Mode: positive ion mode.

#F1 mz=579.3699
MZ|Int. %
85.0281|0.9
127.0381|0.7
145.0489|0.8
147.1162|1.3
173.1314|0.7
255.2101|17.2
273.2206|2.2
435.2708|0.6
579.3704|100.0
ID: Likely formula C27H56O11 ([M+Na]+, ion C27H56NaO11+). Another ion of the same compound would help confirm this. It comes off at 6.7 min.

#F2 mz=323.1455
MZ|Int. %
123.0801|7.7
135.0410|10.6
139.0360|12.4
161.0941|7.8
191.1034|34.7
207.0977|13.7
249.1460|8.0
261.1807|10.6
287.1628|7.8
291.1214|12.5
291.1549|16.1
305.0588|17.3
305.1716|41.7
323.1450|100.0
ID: Precursor loses C2H2O3 to 249.1460, C5H8O4 to 191.1034, C6H10O5 to 161.0941. Likely formula C15H24O6 ([M+Na]+, ion C15H24NaO6+). This scan alone may not settle the call. It comes off at 6.8 min.

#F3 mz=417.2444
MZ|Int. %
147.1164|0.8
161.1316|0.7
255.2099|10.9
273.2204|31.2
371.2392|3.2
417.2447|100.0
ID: Precursor loses CH2O2 to 371.2392. Tentative composition C19H38NaO8+. This scan alone may not settle the call. It comes off at 7.0 min.

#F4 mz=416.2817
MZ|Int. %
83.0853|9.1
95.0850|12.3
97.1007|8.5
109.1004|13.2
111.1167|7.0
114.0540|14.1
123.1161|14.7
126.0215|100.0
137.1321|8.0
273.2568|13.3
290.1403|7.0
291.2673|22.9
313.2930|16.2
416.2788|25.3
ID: Tentatively the lipid FA 20:2 amide of taurine (C22H41NO4S, [M+H]+). It comes off at 7.3 min.

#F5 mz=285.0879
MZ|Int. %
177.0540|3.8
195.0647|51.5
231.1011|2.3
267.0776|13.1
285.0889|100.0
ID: Precursor loses H2O to 267.0776. Tentative composition C14H18ClO4+. It comes off at 7.4 min.

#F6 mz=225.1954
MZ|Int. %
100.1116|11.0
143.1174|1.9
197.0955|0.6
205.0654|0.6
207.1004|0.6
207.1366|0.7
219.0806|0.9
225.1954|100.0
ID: [M+H]+ of C13H24N2O, probably Dicyclohexylurea, O=C(NC1CCCCC1)NC1CCCCC1. Class: Organic carbonic acids and derivatives. It comes off at 7.5 min.
Chance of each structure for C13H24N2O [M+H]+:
- Dicyclohexylurea, O=C(NC1CCCCC1)NC1CCCCC1: 0.83
- something else: 0.17

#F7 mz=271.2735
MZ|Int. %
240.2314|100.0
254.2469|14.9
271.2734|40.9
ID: Precursor loses NH3 to 254.2469, CH5N to 240.2314. Likely formula C16H34N2O ([M+H]+, ion C16H35N2O+). It comes off at 7.5 min.
Chance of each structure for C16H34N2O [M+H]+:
- N-[3-(methylamino)propyl]dodecanamide, CCCCCCCCCCCC(=O)NCCCNC: 0.30
- N-(3-aminopropyl)-N-methyldodecanamide, CCCCCCCCCCCC(=O)N(C)CCCN: 0.07
- something else: 0.63

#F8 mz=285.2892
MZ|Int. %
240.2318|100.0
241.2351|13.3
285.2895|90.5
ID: Precursor loses C2H7N to 240.2318. Tentatively N-[3-(Dimethylamino)propyl]dodecanamide, CCCCCCCCCCCC(=O)NCCCN(C)C or a related isomer (C17H36N2O, [M+H]+). It comes off at 7.5 min.
Chance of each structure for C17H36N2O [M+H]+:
- N-[3-(Dimethylamino)propyl]dodecanamide, CCCCCCCCCCCC(=O)NCCCN(C)C: 0.51
- N-[2-(dimethylamino)ethyl]tridecanamide, CCCCCCCCCCCCC(=O)NCCN(C)C: 0.14
- N-[3-(ethylamino)propyl]dodecanamide, CCCCCCCCCCCC(=O)NCCCNCC: 0.07
- something else: 0.28

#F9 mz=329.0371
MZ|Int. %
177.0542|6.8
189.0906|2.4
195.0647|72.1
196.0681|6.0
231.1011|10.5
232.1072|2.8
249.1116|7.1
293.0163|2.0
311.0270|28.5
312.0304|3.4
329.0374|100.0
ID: Precursor loses H2O to 311.0270. Likely formula C14H17BrO4 ([M+H]+, ion C14H18BrO4+). It comes off at 7.6 min.
Chance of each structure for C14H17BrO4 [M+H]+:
- COc1cc2c(cc1C(C)=O)C(O)C(Br)C(C)(C)O2: 0.43
- something else: 0.57

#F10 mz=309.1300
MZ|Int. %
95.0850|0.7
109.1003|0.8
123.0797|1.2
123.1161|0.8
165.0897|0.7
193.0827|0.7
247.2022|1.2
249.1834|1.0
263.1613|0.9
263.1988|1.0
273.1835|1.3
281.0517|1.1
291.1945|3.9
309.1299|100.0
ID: Tentative composition C14H22NaO6+. It comes off at 7.6 min.

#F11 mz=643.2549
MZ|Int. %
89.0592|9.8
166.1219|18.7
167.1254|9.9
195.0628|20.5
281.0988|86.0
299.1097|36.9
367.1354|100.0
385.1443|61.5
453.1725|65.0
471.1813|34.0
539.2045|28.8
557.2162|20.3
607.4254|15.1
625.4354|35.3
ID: [M+Na]+ of C28H44O15, probably CC(O)CC(=O)OC(C)CC(=O)OC(C)CC(=O)OC(C)CC(=O)OC(C)CC(=O)OC(C)CC(=O)OC(C)CC(=O)O. Class: Carboxylic acids and derivatives. It comes off at 7.7 min.
Chance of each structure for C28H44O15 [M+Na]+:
- CC(O)CC(=O)OC(C)CC(=O)OC(C)CC(=O)OC(C)CC(=O)OC(C)CC(=O)OC(C)CC(=O)OC(C)CC(=O)O: 0.76
- something else: 0.24

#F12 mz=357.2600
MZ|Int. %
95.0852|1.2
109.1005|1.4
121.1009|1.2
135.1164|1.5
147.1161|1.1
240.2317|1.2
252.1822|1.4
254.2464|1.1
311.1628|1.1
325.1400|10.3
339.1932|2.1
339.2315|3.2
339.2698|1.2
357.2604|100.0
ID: By mass alone: 147.1161 C11H15+, 135.1164 C10H15+, 121.1009 C9H13+, 109.1005 C8H13+, 95.0852 C7H11+. No confident formula. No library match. It comes off at 7.9 min.

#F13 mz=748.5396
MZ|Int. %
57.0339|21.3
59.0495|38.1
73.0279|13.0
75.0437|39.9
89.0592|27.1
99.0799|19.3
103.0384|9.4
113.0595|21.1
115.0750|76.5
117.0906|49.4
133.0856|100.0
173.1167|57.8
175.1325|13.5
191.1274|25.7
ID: Likely formula C36H74O14 ([M+NH4]+, ion C36H78NO14+). It comes off at 8.1 min.
Chance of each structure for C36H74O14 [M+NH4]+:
- CC(O)COC(C)COC(C)COC(C)COC(C)COC(C)COC(C)COC(C)COC(C)COC(C)COC(C)COCC(O)CO (in silico): 0.04
- OCCCOCCCOCCCOCCCOCC(COCCCOCCCOCCCOCCCO)OCCCOCCCOCCCO: 0.03
- CC(O)COC(C)COC(C)COC(C)COC(C)COC(C)COC(C)COC(C)COC(C)COC(C)COC(C)COC(CO)CO (in silico): 0.03
- something else: 0.90

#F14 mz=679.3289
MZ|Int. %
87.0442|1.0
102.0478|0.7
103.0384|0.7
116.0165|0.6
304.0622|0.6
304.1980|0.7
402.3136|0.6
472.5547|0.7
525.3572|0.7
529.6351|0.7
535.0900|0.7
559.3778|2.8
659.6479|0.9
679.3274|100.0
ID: By mass alone: 103.0384 C4H7O3+, 87.0442 C4H7O2+. No confident formula. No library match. It comes off at 8.2 min.

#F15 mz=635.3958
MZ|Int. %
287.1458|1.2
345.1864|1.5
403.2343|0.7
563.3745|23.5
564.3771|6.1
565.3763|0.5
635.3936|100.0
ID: Likely formula C30H60O12 ([M+Na]+, ion C30H60NaO12+). Another ion of the same compound would help confirm this. It comes off at 8.3 min.

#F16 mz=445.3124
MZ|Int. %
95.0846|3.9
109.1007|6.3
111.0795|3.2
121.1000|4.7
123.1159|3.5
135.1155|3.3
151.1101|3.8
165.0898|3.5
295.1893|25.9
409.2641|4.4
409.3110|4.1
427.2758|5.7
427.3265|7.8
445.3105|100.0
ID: By mass alone: 123.1159 C9H15+, 109.1007 C8H13+, 95.0846 C7H11+. No confident formula. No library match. It comes off at 8.3 min.

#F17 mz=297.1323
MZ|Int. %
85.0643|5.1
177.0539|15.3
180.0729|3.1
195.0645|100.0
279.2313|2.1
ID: Likely formula C15H20O6 ([M+H]+, ion C15H21O6+). It comes off at 8.4 min.

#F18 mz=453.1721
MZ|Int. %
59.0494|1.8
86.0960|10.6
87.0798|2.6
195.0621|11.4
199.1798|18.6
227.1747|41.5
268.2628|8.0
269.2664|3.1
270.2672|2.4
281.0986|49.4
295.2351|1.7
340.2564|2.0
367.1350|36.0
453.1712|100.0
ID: By mass alone: 87.0798 C5H11O+, 86.0960 C5H12N+. Often a marker: 86.0960 (leucine or isoleucine immonium); isomers are possible. No confident formula. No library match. It comes off at 8.5 min.

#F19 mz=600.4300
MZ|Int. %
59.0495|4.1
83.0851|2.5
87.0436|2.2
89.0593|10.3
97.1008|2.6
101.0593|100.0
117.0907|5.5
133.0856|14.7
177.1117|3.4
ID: Likely formula C29H58O11 ([M+NH4]+, ion C29H62NO11+). It comes off at 8.9 min.

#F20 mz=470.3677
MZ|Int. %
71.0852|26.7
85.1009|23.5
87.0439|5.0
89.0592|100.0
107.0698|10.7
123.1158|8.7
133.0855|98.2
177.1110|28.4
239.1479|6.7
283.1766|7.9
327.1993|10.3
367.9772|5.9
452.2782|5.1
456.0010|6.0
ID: [M+NH4]+ of C23H48O8; best candidate, uncertain: CCCCCCCCCOCCOCCOCCOCCOCCOCCOCCO. Class: Organooxygen compounds. It comes off at 9.1 min.
Chance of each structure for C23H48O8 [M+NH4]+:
- CCCCCCCCCOCCOCCOCCOCCOCCOCCOCCO: 0.58
- something else: 0.42

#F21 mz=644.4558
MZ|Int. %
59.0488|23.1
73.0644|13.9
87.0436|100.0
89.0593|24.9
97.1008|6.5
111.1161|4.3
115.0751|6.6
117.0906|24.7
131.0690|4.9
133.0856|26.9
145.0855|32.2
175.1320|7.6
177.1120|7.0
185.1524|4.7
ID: Likely formula C31H62O12 ([M+NH4]+, ion C31H66NO12+). It comes off at 9.1 min.

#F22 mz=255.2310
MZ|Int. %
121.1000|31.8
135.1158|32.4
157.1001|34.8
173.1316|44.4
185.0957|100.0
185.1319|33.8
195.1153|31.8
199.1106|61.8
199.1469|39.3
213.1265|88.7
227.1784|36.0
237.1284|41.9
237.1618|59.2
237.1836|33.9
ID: Tentative composition C16H31O2+. It comes off at 9.1 min.

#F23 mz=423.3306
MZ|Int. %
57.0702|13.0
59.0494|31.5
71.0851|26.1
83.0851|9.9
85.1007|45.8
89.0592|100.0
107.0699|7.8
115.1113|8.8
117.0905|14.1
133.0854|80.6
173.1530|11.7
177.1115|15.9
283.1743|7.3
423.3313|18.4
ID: Tentatively CCCCCCCCCCOCCOCCOCCOCCOCCOCCO or a related isomer (C22H46O7, [M+H]+). Class: Organooxygen compounds. It comes off at 9.2 min.
Chance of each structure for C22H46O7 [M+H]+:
- CCCCCCCCCCOCCOCCOCCOCCOCCOCCO: 0.57
- something else: 0.43

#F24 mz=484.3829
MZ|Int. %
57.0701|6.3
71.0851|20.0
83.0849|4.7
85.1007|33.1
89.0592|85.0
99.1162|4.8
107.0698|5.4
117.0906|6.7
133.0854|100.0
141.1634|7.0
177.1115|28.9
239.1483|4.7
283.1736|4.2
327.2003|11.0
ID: Tentatively CCCCCCCCCCOCCOCCOCCOCCOCCOCCOCCO or a related isomer (C24H50O8, [M+NH4]+). Class: Organooxygen compounds. It comes off at 9.3 min.
Chance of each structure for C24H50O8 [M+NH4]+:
- CCCCCCCCCCOCCOCCOCCOCCOCCOCCOCCO: 0.67
- something else: 0.33

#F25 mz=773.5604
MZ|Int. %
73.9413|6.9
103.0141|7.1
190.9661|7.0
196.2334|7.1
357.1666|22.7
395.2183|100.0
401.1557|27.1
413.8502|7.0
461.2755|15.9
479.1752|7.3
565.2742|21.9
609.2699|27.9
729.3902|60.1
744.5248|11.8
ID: Tentative composition C39H81O14+. This scan alone may not settle the call. It comes off at 9.4 min.

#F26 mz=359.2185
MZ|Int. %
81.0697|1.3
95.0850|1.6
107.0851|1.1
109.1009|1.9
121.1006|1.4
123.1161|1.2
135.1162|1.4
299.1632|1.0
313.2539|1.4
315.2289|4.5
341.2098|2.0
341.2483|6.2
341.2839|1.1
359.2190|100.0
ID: Precursor loses CO2 to 315.2289. Tentative composition C20H32NaO4+. It comes off at 9.4 min.

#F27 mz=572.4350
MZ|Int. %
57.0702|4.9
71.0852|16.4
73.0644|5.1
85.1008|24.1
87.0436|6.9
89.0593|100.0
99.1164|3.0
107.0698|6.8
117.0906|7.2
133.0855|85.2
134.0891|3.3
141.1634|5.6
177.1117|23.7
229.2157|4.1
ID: Tentatively CCCCCCCCCCOCCOCCOCCOCCOCCOCCOCCOCCOCCO or a related isomer (C28H58O10, [M+NH4]+). Class: Organooxygen compounds. It comes off at 9.4 min.
Chance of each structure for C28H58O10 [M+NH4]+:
- CCCCCCCCCCOCCOCCOCCOCCOCCOCCOCCOCCOCCO: 0.53
- CC(C)CCCCCCCOCCOCCOCCOCCOCCOCCOCCOCCOCCO: 0.04
- something else: 0.43

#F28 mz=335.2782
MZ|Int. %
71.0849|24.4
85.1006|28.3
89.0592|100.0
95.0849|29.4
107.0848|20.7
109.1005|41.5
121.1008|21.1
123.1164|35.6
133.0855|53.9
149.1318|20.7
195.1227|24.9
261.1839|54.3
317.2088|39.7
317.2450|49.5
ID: Tentative composition C18H39O5+. It comes off at 9.5 min.
Chance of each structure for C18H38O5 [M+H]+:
- 2-[2-[2-(2-decoxyethoxy)ethoxy]ethoxy]ethanol, CCCCCCCCCCOCCOCCOCCOCCO: 0.07
- 2-[2-[2-[2-(3-methylnonoxy)ethoxy]ethoxy]ethoxy]ethanol, CCCCCCC(C)CCOCCOCCOCCOCCO: 0.04
- something else: 0.89

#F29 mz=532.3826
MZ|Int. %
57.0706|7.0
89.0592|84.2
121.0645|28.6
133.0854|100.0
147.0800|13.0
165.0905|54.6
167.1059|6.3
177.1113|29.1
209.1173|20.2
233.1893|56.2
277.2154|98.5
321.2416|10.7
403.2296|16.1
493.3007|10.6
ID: [M+NH4]+ of C28H50O8, probably CC(C)(C)CC(C)(C)c1ccc(OCCOCCOCCOCCOCCOCCOCCO)cc1. Class: Benzene and substituted derivatives. It comes off at 9.5 min.
Chance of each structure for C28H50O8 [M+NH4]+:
- CC(C)(C)CC(C)(C)c1ccc(OCCOCCOCCOCCOCCOCCOCCO)cc1: 0.73
- something else: 0.27

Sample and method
Source given for the study: environmental samples
Instrument: LTQ Orbitrap Elite
Study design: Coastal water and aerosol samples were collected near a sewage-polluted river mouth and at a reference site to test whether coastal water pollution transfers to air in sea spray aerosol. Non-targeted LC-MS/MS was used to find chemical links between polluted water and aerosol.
Material: sea spray aerosol on filter
Dataset: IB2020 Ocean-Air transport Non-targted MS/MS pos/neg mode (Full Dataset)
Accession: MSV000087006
